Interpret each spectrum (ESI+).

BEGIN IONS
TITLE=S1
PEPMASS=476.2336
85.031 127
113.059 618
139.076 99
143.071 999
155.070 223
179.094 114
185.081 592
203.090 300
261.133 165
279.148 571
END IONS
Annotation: Ion C18H38NO13+, likely [M+NH4]+ of C18H34O13; structure open. Confidence 0.83. RT = 107 s.
Peak assignments: 113.059: C6H9O2+; 139.076: C8H11O2+; 143.071: C7H11O3+; 155.070: C8H11O3+; 179.094: C10H13NO2+•; 185.081: C9H13O4+; 203.090: C9H15O5+; 261.133: C12H21O6+

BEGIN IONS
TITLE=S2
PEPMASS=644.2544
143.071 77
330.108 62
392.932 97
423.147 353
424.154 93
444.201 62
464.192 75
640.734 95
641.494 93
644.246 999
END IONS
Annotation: Precursor loses C6H12O6 to 464.192. Fragments with one fitting formula: 143.071 C7H11O3+. RT = 113 s

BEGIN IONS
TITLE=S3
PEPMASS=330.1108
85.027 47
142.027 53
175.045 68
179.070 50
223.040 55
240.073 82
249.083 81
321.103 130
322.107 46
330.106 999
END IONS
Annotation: Unassigned. RT = 116 s

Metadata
Sample origin: Homo sapiens
Acquired on: maXis
Study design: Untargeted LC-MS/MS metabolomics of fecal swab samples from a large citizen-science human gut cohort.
Clinical group: healthy
Material: feces
Extract: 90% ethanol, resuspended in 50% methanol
Project: AmericanGut3K dataset
Keywords: Fecal
